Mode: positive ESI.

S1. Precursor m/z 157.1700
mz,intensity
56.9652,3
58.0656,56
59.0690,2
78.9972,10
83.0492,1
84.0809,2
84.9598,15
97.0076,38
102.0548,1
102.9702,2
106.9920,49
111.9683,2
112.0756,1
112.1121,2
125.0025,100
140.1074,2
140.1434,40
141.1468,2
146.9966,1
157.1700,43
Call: Composition C9H21N2+; not identified further. Much of the strong signal is not assigned to this ion. RT 23 s.

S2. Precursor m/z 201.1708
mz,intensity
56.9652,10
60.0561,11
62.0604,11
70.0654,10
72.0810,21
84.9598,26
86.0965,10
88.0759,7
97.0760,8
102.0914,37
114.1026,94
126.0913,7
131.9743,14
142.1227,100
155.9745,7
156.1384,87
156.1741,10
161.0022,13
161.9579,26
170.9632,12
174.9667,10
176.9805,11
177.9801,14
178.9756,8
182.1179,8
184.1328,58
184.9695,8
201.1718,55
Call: Fragments: 142.1227 C8H16NO+, 114.1026 C5H12N3+, 102.0914 C5H12NO+, 72.0810 C4H10N+, 70.0654 C4H8N+, 62.0604 C2H8NO+. Ion C9H21N4O+, likely [M+H]+ of C9H20N4O; structure open. (p = 0.81). RT 27 s.

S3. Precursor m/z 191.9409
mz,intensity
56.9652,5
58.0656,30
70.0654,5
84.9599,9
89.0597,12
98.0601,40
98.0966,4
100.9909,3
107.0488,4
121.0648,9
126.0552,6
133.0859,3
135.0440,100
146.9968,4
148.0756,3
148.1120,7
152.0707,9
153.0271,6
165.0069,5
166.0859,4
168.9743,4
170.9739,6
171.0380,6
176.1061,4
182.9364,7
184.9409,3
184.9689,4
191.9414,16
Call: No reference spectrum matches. No confident formula. RT 48 s.

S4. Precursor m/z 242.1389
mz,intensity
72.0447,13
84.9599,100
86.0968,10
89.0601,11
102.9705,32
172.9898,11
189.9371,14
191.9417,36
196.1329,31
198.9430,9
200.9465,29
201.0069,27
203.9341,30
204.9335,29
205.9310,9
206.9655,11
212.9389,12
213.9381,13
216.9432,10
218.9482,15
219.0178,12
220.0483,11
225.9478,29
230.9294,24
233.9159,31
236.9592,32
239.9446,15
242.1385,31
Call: Ion formula probably C12H20NO4+. A better scan would help confirm this. Much of the strong signal is not assigned to this ion. RT 49 s.

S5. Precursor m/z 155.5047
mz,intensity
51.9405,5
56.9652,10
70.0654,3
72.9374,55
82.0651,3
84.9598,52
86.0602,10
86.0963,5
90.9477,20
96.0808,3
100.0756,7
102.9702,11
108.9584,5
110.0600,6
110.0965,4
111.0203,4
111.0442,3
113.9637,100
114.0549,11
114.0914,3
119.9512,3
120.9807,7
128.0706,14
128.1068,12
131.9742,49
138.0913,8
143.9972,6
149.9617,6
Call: Reads as inorganic or metal-containing ion. (p = 0.80). RT 66 s.

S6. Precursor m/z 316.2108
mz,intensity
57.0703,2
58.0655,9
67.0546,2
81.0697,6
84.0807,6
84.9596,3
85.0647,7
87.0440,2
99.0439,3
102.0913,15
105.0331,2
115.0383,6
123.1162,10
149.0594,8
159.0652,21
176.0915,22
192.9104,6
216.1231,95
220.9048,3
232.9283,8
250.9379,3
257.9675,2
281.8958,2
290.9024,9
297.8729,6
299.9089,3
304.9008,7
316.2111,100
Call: Main product ions: 216.1231 C10H18NO4+, 176.0915 C7H14NO4+, 159.0652 C7H11O4+, 123.1162 C9H15+, 102.0913 C5H12NO+, 58.0655 C3H8N+. [M+H]+ of C16H29NO5; best candidate, uncertain: COC(=O)CCC(=O)OCCN1C(C)(C)CC(O)CC1(C)C. (p = 0.62). RT 80 s.
Structure candidates for C16H29NO5 [M+H]+, most likely first: COC(=O)CCC(=O)OCCN1C(C)(C)CC(O)CC1(C)C, p=0.62 | C=C(CC(=O)OC)OOCCN1C(C)(C)CC(O)CC1(C)C, p=0.06 | COC(=O)CCC(=O)OCCN1C(C)(C)CCC(O)C1(C)C, p=0.03 | other, p=0.29

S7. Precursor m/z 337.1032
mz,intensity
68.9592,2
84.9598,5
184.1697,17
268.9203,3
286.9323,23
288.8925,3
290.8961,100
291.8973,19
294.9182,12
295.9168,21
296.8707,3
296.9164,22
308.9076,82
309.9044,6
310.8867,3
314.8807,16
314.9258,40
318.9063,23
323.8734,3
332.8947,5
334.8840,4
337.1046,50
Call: Ion formula probably C18H18NaO5+. This ion alone may not settle the call. Much of the strong signal is not assigned to this ion. RT 91 s.

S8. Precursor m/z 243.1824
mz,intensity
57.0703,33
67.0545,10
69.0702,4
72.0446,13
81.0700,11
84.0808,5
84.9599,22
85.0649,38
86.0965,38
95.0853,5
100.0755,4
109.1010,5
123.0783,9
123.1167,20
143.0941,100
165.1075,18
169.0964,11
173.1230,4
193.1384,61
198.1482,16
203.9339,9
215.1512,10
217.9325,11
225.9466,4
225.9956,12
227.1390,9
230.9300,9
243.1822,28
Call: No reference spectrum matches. No confident formula. Losses from the precursor: C2H4 to 215.1512. Fragments with one fitting formula: 123.1167 C9H15+, 86.0965 C5H12N+, 57.0703 C4H9+. Possible markers: 86.0965 (leucine or isoleucine immonium). RT 92 s.

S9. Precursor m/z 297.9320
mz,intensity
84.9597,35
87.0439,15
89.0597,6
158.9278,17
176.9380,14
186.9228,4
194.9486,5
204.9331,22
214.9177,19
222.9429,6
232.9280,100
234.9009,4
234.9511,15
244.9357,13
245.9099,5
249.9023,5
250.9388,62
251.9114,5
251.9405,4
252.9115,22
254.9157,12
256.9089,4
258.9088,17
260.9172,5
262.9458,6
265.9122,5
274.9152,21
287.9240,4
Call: Reads as inorganic or metal-containing ion. (p = 0.80). RT 108 s.

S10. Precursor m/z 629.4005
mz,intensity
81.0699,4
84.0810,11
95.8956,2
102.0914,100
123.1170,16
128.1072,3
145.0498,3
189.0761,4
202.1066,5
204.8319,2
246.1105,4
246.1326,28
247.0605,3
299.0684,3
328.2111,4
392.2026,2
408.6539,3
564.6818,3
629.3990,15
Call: Fragments: 123.1170 C9H15+, 102.0914 C5H12NO+. Ion formula probably C32H57N2O10+. (p = 0.60). RT 167 s.
Structure candidates for C32H56N2O10 [M+H]+, most likely first: CC1(C)CC(OC(=O)CCC(=O)OCCOC(=O)CCC(=O)OC2CC(C)(C)N(CCO)C(C)(C)C2)CC(C)(C)N1CCO (in silico), p=0.14 | other, p=0.86

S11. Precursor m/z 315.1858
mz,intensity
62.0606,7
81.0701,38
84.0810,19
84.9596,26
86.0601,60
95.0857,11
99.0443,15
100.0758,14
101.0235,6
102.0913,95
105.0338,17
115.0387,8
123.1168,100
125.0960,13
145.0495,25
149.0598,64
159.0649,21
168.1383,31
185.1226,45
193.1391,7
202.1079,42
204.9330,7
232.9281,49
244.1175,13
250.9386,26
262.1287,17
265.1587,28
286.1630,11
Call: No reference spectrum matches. No confident formula. Fragments with one fitting formula: 123.1168 C9H15+, 102.0913 C5H12NO+, 86.0601 C4H8NO+. RT 174 s.

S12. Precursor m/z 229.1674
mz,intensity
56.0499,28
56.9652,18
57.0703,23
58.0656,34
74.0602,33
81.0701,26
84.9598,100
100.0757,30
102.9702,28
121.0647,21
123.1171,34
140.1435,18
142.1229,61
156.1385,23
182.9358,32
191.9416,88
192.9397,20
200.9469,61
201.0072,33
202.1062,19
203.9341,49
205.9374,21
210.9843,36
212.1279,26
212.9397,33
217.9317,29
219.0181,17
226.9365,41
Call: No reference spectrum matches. No confident formula. Fragments with one fitting formula: 142.1229 C8H16NO+, 123.1171 C9H15+, 58.0656 C3H8N+. RT 205 s.

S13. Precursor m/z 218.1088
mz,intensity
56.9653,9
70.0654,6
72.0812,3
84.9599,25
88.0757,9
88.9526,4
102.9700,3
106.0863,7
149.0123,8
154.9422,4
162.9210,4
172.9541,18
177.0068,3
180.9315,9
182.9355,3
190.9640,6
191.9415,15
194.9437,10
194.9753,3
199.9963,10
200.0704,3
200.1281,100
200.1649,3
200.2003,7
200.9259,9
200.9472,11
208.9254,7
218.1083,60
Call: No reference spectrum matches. No confident formula. RT 206 s.

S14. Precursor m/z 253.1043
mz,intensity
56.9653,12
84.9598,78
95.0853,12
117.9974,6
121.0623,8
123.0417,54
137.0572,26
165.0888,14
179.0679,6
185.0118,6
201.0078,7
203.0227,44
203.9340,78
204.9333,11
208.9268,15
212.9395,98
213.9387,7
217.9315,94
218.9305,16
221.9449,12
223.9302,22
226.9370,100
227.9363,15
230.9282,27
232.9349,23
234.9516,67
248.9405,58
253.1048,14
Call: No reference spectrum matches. No confident formula. Fragments with one fitting formula: 95.0853 C7H11+. RT 227 s.

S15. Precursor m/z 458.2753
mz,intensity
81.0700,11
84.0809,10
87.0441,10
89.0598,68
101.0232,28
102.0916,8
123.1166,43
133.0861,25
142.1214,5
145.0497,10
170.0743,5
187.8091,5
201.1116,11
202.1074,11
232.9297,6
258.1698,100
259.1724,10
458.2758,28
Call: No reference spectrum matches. Candidate ion formulas, none certain: C23H40NO8+, score 0.58. Fragments with one fitting formula: 123.1166 C9H15+, 101.0232 C4H5O3+, 89.0598 C4H9O2+. Possible markers: 89.0598 (polyethylene glycol unit). RT 237 s.

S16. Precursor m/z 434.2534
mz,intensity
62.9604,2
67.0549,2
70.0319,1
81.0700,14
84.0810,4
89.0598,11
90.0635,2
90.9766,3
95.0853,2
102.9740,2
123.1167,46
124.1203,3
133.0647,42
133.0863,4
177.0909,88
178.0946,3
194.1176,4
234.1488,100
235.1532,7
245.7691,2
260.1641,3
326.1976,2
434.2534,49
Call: Ion formula probably C24H36NO6+. This ion alone may not settle the call. (p = 0.59). RT 254 s.

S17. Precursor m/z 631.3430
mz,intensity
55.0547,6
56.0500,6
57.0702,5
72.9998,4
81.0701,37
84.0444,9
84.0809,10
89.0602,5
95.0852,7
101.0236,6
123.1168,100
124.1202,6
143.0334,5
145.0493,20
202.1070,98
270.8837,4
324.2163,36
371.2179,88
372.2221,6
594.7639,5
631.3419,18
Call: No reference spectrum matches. Candidate ion formulas, none certain: C30H51N2O12+, score 0.28. Fragments with one fitting formula: 123.1168 C9H15+, 84.0809 C5H10N+, 81.0701 C6H9+. RT 273 s.

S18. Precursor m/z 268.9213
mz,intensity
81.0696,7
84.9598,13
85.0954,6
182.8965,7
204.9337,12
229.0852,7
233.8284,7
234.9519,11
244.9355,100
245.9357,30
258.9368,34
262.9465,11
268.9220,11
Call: Reads as inorganic or metal-containing ion. (p = 0.80). RT 278 s.

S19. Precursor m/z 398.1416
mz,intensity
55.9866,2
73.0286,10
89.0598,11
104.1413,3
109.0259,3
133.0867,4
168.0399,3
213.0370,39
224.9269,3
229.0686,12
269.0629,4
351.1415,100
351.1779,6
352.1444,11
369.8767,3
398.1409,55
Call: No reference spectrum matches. Candidate ion formulas, none certain: C16H25NNaO9+, score 0.54. Top candidate: [M+Na]+ of C16H25NO9. Fragments with one fitting formula: 89.0598 C4H9O2+, 73.0286 C3H5O2+. RT 287 s.

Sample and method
Acquired on: Q Exactive
Study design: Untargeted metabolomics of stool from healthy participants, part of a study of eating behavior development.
Sample metadata: method: C18 RP-UHPLC, Q Exactive, positive mode; run type: blank
Title: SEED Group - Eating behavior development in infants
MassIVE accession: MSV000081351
